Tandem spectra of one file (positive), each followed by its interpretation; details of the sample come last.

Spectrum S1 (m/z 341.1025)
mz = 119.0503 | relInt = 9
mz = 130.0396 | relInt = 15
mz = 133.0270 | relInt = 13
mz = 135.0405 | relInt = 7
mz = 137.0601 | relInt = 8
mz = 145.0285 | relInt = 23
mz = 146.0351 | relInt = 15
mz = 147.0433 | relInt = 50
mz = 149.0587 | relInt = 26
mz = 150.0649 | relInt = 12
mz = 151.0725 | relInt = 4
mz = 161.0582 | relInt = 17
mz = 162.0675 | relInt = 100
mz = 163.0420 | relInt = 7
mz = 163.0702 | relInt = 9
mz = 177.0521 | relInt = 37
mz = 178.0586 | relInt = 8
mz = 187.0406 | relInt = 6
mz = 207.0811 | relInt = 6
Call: Fragment formulas: 149.0587 C9H9O2+, 147.0433 C9H7O2+, 145.0285 C9H5O2+, 137.0601 C8H9O2+. Likely formula C19H16O6 ([M+H]+, ion C19H17O6+). RT = 4.3 min.
Chance of each structure for C19H16O6 [M+H]+: COc1cc(C=CC(=O)OC(=O)C=Cc2ccc(O)cc2)ccc1O, p=0.29; tetrahydroxycurcumin, O=C(C=Cc1ccc(O)c(O)c1)CC(=O)C=Cc1ccc(O)c(O)c1, p=0.11; not listed, p=0.60

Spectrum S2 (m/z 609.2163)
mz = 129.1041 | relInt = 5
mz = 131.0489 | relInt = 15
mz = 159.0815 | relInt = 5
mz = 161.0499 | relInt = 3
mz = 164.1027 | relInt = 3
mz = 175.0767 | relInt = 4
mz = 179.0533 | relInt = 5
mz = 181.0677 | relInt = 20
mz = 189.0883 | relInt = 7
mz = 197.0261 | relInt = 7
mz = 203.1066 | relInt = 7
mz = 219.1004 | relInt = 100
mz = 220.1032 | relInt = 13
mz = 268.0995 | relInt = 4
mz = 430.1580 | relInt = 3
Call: Ion formula probably C29H37O14+. RT = 4.1 min

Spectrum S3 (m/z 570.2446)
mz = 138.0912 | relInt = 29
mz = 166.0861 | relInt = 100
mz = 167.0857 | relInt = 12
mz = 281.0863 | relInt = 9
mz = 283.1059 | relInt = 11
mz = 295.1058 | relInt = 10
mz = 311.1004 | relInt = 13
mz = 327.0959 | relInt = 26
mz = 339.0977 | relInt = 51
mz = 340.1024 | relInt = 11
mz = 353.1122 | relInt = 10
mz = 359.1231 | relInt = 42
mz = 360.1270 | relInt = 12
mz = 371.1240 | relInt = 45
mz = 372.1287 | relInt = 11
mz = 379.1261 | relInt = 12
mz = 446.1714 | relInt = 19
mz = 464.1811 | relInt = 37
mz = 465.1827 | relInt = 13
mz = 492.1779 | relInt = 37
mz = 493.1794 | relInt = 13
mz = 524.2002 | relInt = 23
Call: Precursor loses C2H6O to 524.2002. RT = 4.4 min

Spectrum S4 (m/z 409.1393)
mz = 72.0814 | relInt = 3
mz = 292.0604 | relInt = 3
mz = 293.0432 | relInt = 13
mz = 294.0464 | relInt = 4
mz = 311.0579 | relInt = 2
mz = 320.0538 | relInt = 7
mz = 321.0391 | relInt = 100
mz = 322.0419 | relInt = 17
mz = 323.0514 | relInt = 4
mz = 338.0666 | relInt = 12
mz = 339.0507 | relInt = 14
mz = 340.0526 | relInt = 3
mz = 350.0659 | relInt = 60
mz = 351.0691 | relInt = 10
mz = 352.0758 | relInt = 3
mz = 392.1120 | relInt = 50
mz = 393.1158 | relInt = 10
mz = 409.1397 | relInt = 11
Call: Likely metal adduct ion. RT = 3.7 min

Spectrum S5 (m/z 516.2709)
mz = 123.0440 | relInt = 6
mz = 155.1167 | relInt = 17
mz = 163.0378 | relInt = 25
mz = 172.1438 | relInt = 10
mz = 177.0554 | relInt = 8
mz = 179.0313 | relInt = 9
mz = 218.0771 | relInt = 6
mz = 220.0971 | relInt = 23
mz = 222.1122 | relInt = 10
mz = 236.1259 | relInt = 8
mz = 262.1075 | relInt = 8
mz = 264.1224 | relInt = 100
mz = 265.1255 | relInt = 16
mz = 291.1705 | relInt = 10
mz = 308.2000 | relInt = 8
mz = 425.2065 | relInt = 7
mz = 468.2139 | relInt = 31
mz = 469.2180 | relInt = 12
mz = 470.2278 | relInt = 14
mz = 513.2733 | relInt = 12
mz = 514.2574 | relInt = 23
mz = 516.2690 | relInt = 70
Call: Precursor loses C2H6O to 470.2278. Ion formula probably C27H38N3O7+. RT = 3.6 min

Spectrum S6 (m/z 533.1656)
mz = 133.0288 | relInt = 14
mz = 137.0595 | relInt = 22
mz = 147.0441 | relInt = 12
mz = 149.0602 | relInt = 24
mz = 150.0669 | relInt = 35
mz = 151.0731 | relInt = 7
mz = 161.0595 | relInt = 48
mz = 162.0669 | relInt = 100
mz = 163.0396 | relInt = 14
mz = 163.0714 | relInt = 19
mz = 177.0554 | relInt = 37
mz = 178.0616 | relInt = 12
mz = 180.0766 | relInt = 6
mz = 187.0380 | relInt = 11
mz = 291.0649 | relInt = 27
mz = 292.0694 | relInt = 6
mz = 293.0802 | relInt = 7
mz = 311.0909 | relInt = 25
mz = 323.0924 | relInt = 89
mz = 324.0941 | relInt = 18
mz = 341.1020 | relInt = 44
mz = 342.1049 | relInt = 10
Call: Peaks explained: 341.1020 C19H17O6+, 323.0924 C19H15O5+, 161.0595 C10H9O2+. Likely formula C26H28O12 ([M+H]+, ion C26H29O12+). RT = 4.2 min

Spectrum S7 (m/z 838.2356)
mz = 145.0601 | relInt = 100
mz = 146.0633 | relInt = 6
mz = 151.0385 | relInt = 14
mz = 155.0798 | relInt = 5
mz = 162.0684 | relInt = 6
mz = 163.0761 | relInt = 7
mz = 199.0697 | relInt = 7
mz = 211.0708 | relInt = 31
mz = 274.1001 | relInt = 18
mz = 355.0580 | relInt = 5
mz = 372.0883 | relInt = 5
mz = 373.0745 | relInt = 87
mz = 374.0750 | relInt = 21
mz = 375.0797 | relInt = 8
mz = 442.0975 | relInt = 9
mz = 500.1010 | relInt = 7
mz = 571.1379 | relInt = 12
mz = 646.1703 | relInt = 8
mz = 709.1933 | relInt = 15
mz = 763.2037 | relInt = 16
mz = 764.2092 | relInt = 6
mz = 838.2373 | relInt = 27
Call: Precursor loses C2H5NO2 to 763.2037, C5H7NO3 to 709.1933. By mass alone: 145.0601 C5H9N2O3+. RT = 4.0 min

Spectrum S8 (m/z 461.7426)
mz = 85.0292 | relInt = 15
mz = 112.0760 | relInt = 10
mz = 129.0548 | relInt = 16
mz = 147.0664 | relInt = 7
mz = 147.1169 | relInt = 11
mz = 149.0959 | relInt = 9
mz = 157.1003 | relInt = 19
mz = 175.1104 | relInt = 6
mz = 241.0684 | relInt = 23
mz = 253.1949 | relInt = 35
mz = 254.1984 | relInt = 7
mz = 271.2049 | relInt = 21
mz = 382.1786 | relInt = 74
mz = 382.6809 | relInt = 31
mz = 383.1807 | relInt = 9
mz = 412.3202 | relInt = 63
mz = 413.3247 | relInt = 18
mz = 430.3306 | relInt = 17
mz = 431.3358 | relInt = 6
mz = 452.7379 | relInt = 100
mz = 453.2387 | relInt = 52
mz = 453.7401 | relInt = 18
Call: By mass alone: 157.1003 C12H13+, 129.0548 C6H9O3+, 85.0292 C4H5O2+. RT = 3.8 min

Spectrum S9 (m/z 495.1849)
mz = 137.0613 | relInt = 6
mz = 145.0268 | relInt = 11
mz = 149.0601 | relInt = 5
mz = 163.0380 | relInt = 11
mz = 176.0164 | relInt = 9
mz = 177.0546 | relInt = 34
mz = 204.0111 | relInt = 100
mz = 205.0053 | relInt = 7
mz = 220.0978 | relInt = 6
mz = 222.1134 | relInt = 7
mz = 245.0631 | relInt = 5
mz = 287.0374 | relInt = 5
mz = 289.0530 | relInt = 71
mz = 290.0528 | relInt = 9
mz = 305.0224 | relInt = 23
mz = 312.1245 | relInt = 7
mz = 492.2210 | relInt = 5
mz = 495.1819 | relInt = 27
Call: Ion formula probably C22H32NaO11+. A better scan would help confirm this. RT = 3.6 min

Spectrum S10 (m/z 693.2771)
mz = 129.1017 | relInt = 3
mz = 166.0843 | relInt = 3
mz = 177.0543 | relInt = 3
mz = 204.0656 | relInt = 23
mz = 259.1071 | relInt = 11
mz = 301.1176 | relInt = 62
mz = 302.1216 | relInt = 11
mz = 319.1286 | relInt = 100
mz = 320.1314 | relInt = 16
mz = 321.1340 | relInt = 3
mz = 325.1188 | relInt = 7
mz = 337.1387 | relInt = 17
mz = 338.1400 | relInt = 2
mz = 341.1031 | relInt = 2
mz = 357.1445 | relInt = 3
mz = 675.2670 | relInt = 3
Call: Likely formula C35H40N4O11 ([M+H]+, ion C35H41N4O11+). Class: Tetrapyrroles and derivatives. RT = 4.1 min.
Chance of each structure for C35H40N4O11 [M+H]+: COC(=O)C1C(=O)c2c([nH]c(Cc3[nH]c(C=O)c(C)c3CCO)c2C)C1c1[nH]c(C=C2NC(=O)C(C(O)CO)=C2CO)c(C)c1CCC(=O)O (in silico), p=0.11; not listed, p=0.89

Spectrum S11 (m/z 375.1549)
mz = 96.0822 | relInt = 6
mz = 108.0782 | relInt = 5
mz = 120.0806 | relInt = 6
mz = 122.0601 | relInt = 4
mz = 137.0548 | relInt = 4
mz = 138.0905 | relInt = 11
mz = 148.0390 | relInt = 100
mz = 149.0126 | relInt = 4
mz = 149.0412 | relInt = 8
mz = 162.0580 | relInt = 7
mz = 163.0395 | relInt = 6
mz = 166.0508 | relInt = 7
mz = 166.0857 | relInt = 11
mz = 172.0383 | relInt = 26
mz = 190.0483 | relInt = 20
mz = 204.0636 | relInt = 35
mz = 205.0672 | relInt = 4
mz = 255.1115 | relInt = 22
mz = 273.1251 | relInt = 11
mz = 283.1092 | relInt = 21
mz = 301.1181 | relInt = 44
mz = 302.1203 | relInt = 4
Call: Likely formula C19H22N2O6 ([M+H]+, ion C19H23N2O6+). RT = 4.0 min

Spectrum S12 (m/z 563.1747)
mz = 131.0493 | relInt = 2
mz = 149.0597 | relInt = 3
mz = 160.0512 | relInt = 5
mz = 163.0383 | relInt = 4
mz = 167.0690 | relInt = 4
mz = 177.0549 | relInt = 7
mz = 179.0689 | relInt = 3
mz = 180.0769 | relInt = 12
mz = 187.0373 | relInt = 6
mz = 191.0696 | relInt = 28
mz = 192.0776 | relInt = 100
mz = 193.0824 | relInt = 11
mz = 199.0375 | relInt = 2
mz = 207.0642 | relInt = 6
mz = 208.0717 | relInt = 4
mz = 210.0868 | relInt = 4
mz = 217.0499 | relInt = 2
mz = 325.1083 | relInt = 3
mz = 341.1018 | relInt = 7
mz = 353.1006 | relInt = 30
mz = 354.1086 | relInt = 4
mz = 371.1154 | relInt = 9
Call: Likely formula C27H30O13 ([M+H]+, ion C27H31O13+). RT = 4.3 min

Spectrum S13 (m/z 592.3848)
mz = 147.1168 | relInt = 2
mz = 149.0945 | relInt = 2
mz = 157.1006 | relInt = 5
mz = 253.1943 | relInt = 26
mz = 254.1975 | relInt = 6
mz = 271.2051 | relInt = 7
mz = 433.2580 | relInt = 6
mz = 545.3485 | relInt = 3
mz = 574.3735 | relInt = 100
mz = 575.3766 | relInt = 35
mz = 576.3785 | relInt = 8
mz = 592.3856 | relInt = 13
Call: Precursor loses H2O to 574.3735. Likely formula C33H53NO8 ([M+H]+, ion C33H54NO8+). Class: Steroids and steroid derivatives. RT = 3.8 min

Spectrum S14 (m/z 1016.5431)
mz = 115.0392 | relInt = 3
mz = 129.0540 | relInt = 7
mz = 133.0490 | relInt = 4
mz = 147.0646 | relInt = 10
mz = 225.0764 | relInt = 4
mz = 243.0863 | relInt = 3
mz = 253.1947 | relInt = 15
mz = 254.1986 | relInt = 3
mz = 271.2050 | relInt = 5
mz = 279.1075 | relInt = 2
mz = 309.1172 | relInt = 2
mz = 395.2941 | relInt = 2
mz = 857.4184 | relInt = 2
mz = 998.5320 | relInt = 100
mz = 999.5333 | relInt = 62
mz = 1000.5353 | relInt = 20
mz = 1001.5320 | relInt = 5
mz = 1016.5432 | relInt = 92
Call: Precursor loses H2O to 998.5320. [M+H]+ of C50H81NO20; a weak lead is CC1CCC2(NC1)OC1CC3C4CC=C5CC(OC6OC(CO)C(OC7OC(C)C(O)C(O)C7OC7OCC(O)C(O)C7O)C(O)C6OC6OC(C)C(O)C(O)C6O)CCC5(C)C4CCC3(C)C1C2CO or something close to it. RT = 3.9 min.
Chance of each structure for C50H81NO20 [M+H]+: CC1CCC2(NC1)OC1CC3C4CC=C5CC(OC6OC(CO)C(OC7OC(C)C(O)C(O)C7OC7OCC(O)C(O)C7O)C(O)C6OC6OC(C)C(O)C(O)C6O)CCC5(C)C4CCC3(C)C1C2CO, p=0.17; CC1CNC2(OC3CC4C5CC=C6CC(OC7OC(CO)C(OC8OC(C)C(O)C(O)C8OC8OCC(O)C(O)C8O)C(O)C7OC7OC(C)C(O)C(O)C7O)CCC6(C)C5CCC4(C)C3C2C)C(O)C1 (in silico), p=0.04; not listed, p=0.79

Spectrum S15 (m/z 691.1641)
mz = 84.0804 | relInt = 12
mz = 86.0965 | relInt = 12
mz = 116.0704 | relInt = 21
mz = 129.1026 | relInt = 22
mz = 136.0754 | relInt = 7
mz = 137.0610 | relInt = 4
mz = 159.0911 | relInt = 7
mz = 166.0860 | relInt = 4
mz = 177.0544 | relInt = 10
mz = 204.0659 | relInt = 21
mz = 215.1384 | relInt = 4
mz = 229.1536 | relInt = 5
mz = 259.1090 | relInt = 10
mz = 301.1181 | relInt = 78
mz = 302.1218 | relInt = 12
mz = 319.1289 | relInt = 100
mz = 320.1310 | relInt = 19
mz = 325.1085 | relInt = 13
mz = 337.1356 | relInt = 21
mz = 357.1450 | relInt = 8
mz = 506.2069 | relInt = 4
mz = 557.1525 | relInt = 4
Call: By mass alone: 129.1026 C6H13N2O+, 116.0704 C5H10NO2+, 86.0965 C5H12N+. RT = 4.2 min

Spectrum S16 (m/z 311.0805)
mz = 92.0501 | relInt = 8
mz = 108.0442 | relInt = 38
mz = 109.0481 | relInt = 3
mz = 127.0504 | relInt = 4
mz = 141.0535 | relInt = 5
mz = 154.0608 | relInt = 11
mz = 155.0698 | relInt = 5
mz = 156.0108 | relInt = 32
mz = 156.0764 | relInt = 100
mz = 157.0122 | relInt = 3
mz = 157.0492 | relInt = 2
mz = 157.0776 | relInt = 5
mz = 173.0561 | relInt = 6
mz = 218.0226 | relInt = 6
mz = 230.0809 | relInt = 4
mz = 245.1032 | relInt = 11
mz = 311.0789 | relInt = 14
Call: Main product ions: 245.1032 C12H13N4O2+, 156.0764 C6H10N3O2+, 156.0108 C6H6NO2S+, 154.0608 C6H8N3O2+, 108.0442 C6H6NO+, 92.0501 C6H6N+. Likely Sulfadimethoxine, COc1cc(NS(=O)(=O)c2ccc(N)cc2)nc(OC)n1 (C12H14N4O4S, [M+H]+). Class: Benzene and substituted derivatives. RT = 4.4 min.
Chance of each structure for C12H14N4O4S [M+H]+: Sulfadimethoxine, COc1cc(NS(=O)(=O)c2ccc(N)cc2)nc(OC)n1, p=0.79; sulphamoprine, COc1cc(OC)nc(NS(=O)(=O)c2ccc(N)cc2)n1, p=0.09; Sulfadoxine, COc1ncnc(NS(=O)(=O)c2ccc(N)cc2)c1OC, p=0.05; not listed, p=0.07

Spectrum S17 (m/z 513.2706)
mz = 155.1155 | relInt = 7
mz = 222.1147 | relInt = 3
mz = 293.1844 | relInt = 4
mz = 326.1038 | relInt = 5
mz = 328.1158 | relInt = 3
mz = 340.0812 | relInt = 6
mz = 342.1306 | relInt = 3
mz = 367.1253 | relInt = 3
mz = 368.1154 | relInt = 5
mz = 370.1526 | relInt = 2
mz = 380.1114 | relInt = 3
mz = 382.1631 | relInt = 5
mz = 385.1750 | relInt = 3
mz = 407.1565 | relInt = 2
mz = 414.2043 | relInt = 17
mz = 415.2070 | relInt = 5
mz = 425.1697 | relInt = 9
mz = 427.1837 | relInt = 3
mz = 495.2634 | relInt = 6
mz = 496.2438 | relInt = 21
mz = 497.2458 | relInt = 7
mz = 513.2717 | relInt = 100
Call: Precursor loses NH3 to 496.2438. Likely formula C27H36N4O6 ([M+H]+, ion C27H37N4O6+). RT = 4.0 min

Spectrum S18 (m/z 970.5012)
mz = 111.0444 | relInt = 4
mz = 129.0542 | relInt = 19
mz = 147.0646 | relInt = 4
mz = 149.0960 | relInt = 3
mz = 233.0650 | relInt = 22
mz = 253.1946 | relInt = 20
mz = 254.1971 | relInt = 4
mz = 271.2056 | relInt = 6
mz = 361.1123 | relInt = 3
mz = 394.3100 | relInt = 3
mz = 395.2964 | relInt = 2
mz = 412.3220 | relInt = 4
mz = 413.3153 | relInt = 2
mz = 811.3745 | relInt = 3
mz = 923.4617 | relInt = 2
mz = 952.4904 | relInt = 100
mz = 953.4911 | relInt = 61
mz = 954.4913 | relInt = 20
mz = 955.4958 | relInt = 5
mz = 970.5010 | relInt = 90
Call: Precursor loses H2O to 952.4904. Likely formula C48H75NO19 ([M+H]+, ion C48H76NO19+). RT = 4.0 min

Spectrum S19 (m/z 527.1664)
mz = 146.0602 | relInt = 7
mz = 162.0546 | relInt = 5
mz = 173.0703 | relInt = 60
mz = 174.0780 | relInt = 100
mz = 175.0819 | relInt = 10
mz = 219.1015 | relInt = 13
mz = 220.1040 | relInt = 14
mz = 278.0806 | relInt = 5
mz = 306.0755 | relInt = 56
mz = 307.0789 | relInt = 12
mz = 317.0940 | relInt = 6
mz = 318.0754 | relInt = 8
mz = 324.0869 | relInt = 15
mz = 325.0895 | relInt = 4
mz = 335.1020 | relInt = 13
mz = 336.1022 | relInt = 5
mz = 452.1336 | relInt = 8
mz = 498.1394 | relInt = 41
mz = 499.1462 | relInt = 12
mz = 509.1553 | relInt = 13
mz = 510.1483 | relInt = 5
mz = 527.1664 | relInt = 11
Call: Precursor loses H2O to 509.1553, C8H13NO5 to 324.0869. Candidate ion formulas, none certain: C26H27N2O10+ (93% of fragment height). RT = 3.8 min

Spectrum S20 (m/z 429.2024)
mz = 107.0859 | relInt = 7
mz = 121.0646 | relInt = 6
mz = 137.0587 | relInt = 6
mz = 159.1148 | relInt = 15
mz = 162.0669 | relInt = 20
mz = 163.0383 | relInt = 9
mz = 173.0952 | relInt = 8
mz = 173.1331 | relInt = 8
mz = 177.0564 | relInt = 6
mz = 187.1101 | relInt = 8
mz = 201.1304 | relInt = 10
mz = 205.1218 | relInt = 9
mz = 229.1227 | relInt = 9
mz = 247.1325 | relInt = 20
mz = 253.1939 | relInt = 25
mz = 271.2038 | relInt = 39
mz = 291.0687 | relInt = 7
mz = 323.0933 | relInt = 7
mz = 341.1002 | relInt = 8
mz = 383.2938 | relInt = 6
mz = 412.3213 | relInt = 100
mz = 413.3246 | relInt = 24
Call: By mass alone: 173.1331 C13H17+, 107.0859 C8H11+. RT = 3.8 min

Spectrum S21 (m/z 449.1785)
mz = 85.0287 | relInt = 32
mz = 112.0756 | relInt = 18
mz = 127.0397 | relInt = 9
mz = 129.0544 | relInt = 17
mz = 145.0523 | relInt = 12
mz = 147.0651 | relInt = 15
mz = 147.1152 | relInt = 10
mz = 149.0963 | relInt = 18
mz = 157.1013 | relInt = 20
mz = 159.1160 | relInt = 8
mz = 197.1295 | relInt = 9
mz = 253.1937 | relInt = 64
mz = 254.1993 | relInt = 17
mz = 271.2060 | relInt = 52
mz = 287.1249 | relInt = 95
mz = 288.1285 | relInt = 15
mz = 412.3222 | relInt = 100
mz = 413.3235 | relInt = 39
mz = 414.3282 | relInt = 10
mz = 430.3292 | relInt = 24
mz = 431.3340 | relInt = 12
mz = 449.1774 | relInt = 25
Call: Precursor loses C6H10O5 to 287.1249. Fragment formulas: 287.1249 C15H20NaO4+, 157.1013 C12H13+, 85.0287 C4H5O2+. Ion formula probably C21H30NaO9+. RT = 3.8 min

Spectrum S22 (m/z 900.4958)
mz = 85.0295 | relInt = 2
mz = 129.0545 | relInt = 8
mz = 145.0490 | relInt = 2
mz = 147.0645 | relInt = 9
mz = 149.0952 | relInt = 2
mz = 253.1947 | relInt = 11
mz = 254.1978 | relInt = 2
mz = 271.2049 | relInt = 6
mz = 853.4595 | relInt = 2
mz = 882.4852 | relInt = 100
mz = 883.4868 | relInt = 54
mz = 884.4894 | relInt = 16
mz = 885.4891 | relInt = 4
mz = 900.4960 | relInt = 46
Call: Precursor loses H2O to 882.4852. Fragments: 882.4852 C45H72NO16+, 253.1947 C19H25+, 147.0645 C6H11O4+. [M+H]+ of C45H73NO17; a weak lead is CC1CNC2(OC3CC4C5CC=C6CC(OC7OC(CO)C(O)C(OC8OC(CO)C(O)C(O)C8O)C7OC7OC(C)C(O)C(O)C7O)CCC6(C)C5CCC4(C)C3C2C)C(O)C1 or something close to it. Class: Steroids and steroid derivatives. RT = 3.8 min

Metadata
Source given for the study: food metagenome
Mass spectrometer: maXis
Preparation in this study: Standard ethanol extraction of food; C18 reversed-phase UHPLC, Bruker maXis Impact QTOF, positive polarity LC-MS/MS.
Material: Eggplant_raw
Extract: ethanol
Method: C18 UHPLC, positive mode, maXis Impact
Study: GFOP - Food - plate26 fruit/veg mixed
